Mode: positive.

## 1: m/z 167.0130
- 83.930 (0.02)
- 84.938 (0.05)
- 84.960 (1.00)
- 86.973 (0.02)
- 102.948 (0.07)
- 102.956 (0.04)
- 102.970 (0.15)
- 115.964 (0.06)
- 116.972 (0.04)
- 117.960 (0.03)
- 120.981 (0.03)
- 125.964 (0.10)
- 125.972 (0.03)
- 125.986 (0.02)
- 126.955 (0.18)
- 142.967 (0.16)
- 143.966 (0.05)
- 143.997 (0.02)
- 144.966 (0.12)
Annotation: Likely inorganic or metal-containing ion. Elutes at 261 s.

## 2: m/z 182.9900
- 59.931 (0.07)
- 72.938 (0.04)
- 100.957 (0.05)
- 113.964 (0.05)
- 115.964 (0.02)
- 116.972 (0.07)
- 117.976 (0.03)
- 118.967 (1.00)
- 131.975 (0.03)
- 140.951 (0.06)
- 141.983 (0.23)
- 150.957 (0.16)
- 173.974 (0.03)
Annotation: Likely inorganic or metal-containing ion. Elutes at 263 s.

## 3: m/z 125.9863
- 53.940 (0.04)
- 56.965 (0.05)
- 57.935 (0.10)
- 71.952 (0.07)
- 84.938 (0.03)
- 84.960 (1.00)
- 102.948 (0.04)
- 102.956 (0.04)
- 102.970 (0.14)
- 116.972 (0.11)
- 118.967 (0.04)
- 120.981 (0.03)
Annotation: Likely inorganic or metal-containing ion. Elutes at 264 s.

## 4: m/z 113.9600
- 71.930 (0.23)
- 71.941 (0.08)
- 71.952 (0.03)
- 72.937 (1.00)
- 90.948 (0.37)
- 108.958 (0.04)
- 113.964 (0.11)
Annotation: Likely inorganic or metal-containing ion. Elutes at 265 s.

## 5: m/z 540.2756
- 61.969 (0.02)
- 76.022 (0.09) (C2H6NS+)
- 84.045 (0.04) (C4H6NO+)
- 84.082 (0.02)
- 144.011 (0.04)
- 162.022 (0.13) (C5H8NO3S+)
- 179.049 (0.22)
- 233.060 (0.05)
- 233.190 (1.00) (C16H25O+)
- 308.091 (0.26) (C10H18N3O6S+)
- 326.995 (0.03)
Annotation: Tentative composition C26H42N3O7S+. Class: Carboxylic acids and derivatives. Elutes at 270 s.

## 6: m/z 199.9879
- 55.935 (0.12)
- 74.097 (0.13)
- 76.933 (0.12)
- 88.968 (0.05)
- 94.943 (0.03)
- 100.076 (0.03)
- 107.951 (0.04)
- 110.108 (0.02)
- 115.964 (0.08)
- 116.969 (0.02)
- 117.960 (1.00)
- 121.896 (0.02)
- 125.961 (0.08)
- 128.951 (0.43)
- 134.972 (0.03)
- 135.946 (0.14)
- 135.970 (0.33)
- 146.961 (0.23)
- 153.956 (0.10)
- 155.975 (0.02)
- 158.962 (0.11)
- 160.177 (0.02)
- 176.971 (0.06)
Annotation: Likely inorganic or metal-containing ion. Elutes at 273 s.

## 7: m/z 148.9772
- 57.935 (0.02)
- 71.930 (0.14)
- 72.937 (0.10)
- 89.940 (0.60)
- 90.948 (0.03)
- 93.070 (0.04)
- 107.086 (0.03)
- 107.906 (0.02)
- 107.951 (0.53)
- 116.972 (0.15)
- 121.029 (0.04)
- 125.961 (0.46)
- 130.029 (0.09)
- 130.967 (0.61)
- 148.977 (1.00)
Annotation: Likely inorganic or metal-containing ion. Elutes at 273 s.

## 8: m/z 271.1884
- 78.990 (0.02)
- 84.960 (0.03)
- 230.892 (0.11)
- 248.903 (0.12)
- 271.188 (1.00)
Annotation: Likely inorganic or metal-containing ion. This scan alone may not settle the call. Elutes at 278 s.

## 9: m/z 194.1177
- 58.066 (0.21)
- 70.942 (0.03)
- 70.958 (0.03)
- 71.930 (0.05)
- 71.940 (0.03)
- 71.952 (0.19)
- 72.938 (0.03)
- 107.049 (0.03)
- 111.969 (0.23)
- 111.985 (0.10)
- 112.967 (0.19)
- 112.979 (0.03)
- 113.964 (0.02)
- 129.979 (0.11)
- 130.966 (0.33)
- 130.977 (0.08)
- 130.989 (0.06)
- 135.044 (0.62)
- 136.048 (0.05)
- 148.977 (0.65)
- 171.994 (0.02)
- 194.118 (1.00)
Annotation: Ion formula C11H16NO2+; adduct and structure open. Elutes at 280 s.

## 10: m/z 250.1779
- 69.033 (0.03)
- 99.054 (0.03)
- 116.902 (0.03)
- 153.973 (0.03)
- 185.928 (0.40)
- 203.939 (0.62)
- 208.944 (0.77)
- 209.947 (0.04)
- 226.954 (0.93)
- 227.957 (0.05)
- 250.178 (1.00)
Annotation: Likely inorganic or metal-containing ion. Elutes at 282 s.

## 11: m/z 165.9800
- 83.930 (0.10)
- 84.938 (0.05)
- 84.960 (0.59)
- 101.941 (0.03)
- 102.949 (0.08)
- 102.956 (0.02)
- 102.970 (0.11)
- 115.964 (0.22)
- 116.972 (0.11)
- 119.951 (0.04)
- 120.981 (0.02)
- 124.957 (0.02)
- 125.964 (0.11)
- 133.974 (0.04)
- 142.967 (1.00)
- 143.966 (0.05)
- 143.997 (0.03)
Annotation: Likely inorganic or metal-containing ion. Elutes at 282 s.

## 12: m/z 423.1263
- 88.969 (0.04)
- 93.070 (0.04) (C7H9+)
- 99.937 (0.04)
- 271.703 (0.05)
- 285.114 (0.05)
- 333.130 (0.55) (C16H22NaO6+ (loss of C2H2O4))
- 423.127 (1.00) (C18H24NaO10+ (precursor))
Annotation: Likely formula C18H24O10 ([M+Na]+, ion C18H24NaO10+). Class: Carboxylic acids and derivatives. Elutes at 283 s.
Candidates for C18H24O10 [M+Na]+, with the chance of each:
CC(=O)OC(CC(C)OC(=O)C(=O)O)CC(CC1CC=CC(=O)O1)OC(C)=O (in silico) 0.11
CC(=O)OC(C)CC(CC(CC1CC=CC(=O)O1)OC(C)=O)OC(=O)C(=O)O (in silico) 0.04
none of these 0.85

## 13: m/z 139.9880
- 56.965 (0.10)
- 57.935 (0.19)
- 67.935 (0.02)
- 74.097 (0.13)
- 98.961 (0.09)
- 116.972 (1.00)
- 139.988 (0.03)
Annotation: Likely inorganic or metal-containing ion. Elutes at 284 s.

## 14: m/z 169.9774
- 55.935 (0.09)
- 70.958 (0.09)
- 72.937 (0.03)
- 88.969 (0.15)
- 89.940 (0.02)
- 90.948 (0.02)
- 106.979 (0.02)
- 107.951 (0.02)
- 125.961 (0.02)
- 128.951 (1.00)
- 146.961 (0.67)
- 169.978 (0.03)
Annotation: Likely inorganic or metal-containing ion. Elutes at 284 s.

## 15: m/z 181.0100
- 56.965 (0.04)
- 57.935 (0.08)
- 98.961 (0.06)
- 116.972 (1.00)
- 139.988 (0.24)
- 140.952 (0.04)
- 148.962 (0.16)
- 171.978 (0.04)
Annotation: Likely inorganic or metal-containing ion. Elutes at 285 s.

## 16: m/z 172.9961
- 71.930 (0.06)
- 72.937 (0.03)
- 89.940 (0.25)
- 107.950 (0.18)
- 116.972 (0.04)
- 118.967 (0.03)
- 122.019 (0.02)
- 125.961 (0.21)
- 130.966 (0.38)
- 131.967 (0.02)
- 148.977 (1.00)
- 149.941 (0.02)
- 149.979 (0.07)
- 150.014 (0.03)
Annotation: Likely inorganic or metal-containing ion. Elutes at 286 s.

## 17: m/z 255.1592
- 57.070 (0.13) (C4H9+)
- 59.050 (0.03)
- 84.960 (0.03)
- 95.086 (0.05) (C7H11+)
- 109.101 (0.19) (C8H13+)
- 113.964 (0.05)
- 125.096 (0.04)
- 135.081 (0.04) (C9H11O+)
- 137.096 (0.07) (C9H13O+)
- 139.076 (0.16) (C8H11O2+)
- 149.133 (0.11) (C11H17+)
- 151.148 (0.17) (C11H19+)
- 167.144 (0.13) (C11H19O+ (loss of C3H4O3))
- 191.143 (0.05) (C13H19O+ (loss of CH2O2 + H2O))
- 195.138 (1.00) (C12H19O2+ (loss of C2H4O2))
- 196.141 (0.04)
- 196.978 (0.03)
- 231.898 (0.07)
- 232.929 (0.04)
- 255.158 (0.10) (C14H23O4+ (precursor))
Annotation: Likely formula C14H22O4 ([M+H]+, ion C14H23O4+). Elutes at 287 s.

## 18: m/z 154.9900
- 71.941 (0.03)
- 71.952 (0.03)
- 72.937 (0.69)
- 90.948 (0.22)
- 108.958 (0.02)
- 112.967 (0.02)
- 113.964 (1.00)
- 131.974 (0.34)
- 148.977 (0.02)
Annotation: Likely inorganic or metal-containing ion. Elutes at 288 s.

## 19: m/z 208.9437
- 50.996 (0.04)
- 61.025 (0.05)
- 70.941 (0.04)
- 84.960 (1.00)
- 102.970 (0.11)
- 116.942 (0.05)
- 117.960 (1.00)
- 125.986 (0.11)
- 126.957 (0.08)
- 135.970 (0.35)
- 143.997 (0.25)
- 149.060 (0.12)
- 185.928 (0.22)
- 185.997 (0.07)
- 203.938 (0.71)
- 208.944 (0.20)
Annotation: Likely inorganic or metal-containing ion. Elutes at 288 s.

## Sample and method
Source: Mus musculus
Instrument: Q Exactive
Sample metadata: method: C18 reverse phase, positive ESI, Q Exactive; material: adrenal gland; extract: methanol-water (1:1); sex: female
Data set: ABX 3D Mouse Plates 17-21
Accession: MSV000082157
